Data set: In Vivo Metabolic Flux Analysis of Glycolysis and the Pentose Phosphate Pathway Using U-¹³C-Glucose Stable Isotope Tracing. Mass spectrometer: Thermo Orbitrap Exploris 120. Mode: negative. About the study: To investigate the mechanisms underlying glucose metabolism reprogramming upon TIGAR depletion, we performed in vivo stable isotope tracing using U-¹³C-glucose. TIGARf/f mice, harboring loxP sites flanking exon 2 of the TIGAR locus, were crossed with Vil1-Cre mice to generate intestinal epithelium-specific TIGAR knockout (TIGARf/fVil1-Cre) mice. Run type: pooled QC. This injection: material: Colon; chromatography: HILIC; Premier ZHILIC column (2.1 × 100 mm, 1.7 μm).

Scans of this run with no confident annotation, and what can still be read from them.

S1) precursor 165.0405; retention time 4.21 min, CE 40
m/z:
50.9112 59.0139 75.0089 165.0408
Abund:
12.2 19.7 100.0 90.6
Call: [M+CH3COO]- of C3H6O4, probably Glyceric acid, O=C(O)C(O)CO. Class: Organooxygen compounds. Another ion of the same compound would help confirm this. (p = 0.79).
Peak formulas, by exact mass: 59.0139 C2H3O2- acetate or sugar cross-ring ion; 75.0089 C2H3O3- (C3H6O3 lost); 165.0408 precursor

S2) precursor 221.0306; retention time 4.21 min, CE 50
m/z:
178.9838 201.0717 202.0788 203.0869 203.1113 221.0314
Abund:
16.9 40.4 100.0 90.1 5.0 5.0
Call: Tentative composition C7H9O8-. Another ion of the same compound would help confirm this. Some main peaks are unassigned, so the spectrum may be mixed.

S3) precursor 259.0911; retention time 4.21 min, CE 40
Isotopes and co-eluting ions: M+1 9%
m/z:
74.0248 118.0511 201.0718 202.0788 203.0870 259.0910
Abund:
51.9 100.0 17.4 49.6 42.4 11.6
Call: Low-mass fragments fit 118.0511 C4H8NO3-, 74.0248 C2H4NO2-. Commonly read as 74.0248 (glycinate), though other structures fit. Formula: undetermined. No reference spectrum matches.

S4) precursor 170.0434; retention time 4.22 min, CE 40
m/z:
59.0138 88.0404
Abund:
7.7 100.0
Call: [M-H+HCOONa]- of C4H9NO2, probably 3-aminoisobutanoic acid, CC(CN)C(=O)O. Another ion of the same compound would help confirm this. (p = 0.70).
Peak formulas, by exact mass: 59.0138 C2H3O2- acetate or sugar cross-ring ion; 88.0404 C3H6NO2- (C2H3NaO2 lost)

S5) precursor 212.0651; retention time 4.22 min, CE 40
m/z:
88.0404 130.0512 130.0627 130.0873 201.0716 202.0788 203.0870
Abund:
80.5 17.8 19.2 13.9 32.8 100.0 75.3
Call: Low-mass fragments fit 130.0512 C5H8NO3-, 88.0404 C3H6NO2-. Formula: undetermined. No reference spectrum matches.

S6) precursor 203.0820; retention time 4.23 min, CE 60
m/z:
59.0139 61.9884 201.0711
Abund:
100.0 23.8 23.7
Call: Low-mass fragments fit 59.0139 C2H3O2-. Tentative formulas, best first: C11H11N2O2- (score 0.34, explains 42%). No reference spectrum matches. The spectrum may be mixed.

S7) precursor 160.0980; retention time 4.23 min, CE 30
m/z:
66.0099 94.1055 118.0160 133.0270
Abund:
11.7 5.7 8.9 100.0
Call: Tentative composition C7H14NO3-. Some main peaks are unassigned, so the spectrum may be mixed. The spectrum may be mixed.

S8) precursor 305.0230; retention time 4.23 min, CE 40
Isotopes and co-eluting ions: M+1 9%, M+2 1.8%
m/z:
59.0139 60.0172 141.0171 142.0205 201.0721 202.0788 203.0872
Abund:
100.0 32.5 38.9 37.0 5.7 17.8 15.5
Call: Likely salt cluster ion: C8H12O8Na3-. (p = 0.96)

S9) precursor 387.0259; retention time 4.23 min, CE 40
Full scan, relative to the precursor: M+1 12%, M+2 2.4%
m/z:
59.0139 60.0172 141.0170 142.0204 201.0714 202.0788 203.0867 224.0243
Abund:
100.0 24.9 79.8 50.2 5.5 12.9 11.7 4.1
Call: Likely salt cluster ion: C10H15O10Na4-. (p = 0.86)

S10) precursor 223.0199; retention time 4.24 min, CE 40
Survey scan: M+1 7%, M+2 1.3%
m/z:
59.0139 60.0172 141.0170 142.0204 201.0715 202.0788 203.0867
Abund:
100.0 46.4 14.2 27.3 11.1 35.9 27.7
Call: Likely salt cluster ion: C6H9O6Na2-. A better scan would help confirm this. (p = 0.95)

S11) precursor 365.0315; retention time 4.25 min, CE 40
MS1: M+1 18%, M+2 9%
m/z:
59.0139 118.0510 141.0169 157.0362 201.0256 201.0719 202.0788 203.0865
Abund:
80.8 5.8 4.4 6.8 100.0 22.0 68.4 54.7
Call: Low-mass fragments fit 118.0510 C4H8NO3-, 59.0139 C2H3O2-. Formula: undetermined. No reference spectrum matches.

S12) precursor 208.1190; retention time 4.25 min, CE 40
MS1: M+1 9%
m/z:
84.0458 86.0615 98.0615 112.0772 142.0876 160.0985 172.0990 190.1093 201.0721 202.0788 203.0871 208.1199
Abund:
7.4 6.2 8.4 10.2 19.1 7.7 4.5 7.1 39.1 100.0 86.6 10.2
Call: Tentative composition C8H18NO5-. Some main peaks are unassigned, so the spectrum may be mixed.

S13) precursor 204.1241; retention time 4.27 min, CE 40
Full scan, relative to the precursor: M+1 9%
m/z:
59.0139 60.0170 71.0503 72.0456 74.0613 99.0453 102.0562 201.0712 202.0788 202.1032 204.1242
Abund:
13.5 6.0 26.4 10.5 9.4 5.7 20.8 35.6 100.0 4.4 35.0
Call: The ion is C9H18NO4-.

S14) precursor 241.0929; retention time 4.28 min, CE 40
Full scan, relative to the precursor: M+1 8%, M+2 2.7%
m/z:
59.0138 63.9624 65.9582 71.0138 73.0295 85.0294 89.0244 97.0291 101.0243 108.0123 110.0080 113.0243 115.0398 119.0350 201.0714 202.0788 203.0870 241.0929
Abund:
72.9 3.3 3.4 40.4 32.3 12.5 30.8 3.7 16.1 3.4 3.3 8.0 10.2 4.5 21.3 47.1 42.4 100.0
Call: Tentative composition C8H17O8-. (p = 0.66).
Chance of each structure: 5,5-dimethoxypentane-1,2,3,4-tetrol, COC(OC)C(O)C(O)C(O)CO as [M+HCOO]- 0.13; OCC(O)C(O)C(O)C(O)C(O)C(O)CO as [M-H]- 0.12; heptane-1,2,3,4,5,6-hexaol, CC(O)C(O)C(O)C(O)C(O)CO as [M+HCOO]- 0.05; 5-methoxyhexane-1,2,3,4,6-pentol, COC(CO)C(O)C(O)C(O)CO as [M+HCOO]- 0.04; something else 0.66
Peak formulas, by exact mass: 59.0138 C2H3O2-; 71.0138 C3H3O2-; 73.0295 C3H5O2-; 85.0294 C4H5O2-; 89.0244 C3H5O3-; 97.0291 C5H5O2-; 101.0243 C4H5O3-; 113.0243 C5H5O3-; 115.0398 C5H7O3-; 119.0350 C4H7O4-; 241.0929 precursor

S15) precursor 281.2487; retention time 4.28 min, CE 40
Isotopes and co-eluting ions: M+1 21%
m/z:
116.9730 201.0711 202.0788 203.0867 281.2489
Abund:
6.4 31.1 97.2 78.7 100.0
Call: The ion is C18H33O2-. Some main peaks are unassigned, so the spectrum may be mixed.

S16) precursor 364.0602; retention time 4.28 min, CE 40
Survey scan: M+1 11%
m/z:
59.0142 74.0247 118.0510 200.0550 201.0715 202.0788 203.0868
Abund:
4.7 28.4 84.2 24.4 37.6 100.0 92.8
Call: Low-mass fragments fit 118.0510 C4H8NO3-, 74.0247 C2H4NO2-. Commonly read as 74.0247 (glycinate), though other structures fit. Formula: undetermined. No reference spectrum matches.

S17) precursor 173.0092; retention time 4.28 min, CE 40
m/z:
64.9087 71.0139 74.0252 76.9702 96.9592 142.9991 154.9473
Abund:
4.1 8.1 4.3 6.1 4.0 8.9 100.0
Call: The ion is C6H5O6-. A better scan would help confirm this. Some main peaks are unassigned, so the spectrum may be mixed. The spectrum may be mixed.

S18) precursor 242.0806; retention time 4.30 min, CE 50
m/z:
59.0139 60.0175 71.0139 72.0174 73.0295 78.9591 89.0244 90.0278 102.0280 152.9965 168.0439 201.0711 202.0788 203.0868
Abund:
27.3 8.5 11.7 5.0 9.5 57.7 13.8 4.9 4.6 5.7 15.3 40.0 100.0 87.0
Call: The ion is C7H17NO6P-. A better scan would help confirm this. Some main peaks are unassigned, so the spectrum may be mixed. The spectrum may be mixed.

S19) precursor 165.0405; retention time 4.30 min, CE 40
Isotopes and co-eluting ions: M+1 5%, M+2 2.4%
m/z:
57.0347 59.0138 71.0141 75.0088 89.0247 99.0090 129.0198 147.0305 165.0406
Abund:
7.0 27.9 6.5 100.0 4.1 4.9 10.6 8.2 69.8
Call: [M-H]- of C5H10O6, probably Xylonic acid, O=C(O)C(O)C(O)C(O)CO. Class: Organooxygen compounds. (p = 0.77).
Chance of each structure for C5H10O6 [M-H]-: Xylonic acid, O=C(O)C(O)C(O)C(O)CO 0.77; something else 0.23
Peak formulas, by exact mass: 57.0347 C3H5O-; 59.0138 C2H3O2- acetate or sugar cross-ring ion; 71.0141 C3H3O2- (C2H6O4 lost); 75.0088 C2H3O3- (C3H6O3 lost); 89.0247 C3H5O3- (C2H4O3 lost); 99.0090 C4H3O3- (CH6O3 lost); 129.0198 C5H5O4- (2 H2O lost); 147.0305 C5H7O5- (H2O lost); 165.0406 precursor

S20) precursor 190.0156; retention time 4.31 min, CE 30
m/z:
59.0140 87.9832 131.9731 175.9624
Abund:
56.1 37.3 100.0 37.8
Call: Likely inorganic or metal-containing ion. (p = 0.65) The spectrum may be mixed.

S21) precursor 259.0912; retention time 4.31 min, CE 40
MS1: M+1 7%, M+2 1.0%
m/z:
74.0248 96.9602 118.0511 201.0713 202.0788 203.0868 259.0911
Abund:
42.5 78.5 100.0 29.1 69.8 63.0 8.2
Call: Low-mass fragments fit 118.0511 C4H8NO3-, 74.0248 C2H4NO2-. Commonly read as 74.0248 (glycinate), though other structures fit. Formula: undetermined. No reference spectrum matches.

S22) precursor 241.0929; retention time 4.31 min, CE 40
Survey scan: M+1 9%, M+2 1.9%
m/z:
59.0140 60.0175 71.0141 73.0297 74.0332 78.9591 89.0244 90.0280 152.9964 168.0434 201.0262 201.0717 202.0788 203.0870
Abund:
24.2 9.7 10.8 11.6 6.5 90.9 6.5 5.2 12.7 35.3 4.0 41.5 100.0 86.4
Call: Tentative composition C8H17O8-. Some main peaks are unassigned, so the spectrum may be mixed.

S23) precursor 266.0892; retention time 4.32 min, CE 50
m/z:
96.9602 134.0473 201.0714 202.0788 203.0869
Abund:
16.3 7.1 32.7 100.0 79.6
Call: Tentative composition C10H12N5O4-. Some main peaks are unassigned, so the spectrum may be mixed. The spectrum may be mixed.

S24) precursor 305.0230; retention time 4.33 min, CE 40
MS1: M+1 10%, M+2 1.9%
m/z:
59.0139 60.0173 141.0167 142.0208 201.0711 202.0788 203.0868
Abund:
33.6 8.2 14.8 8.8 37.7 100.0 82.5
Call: Likely salt cluster ion: C8H12O8Na3-. A better scan would help confirm this. (p = 0.95)

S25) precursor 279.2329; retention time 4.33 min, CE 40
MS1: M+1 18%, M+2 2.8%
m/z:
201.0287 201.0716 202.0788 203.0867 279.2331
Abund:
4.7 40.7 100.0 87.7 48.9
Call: Tentative composition C18H31O2-. Some main peaks are unassigned, so the spectrum may be mixed.
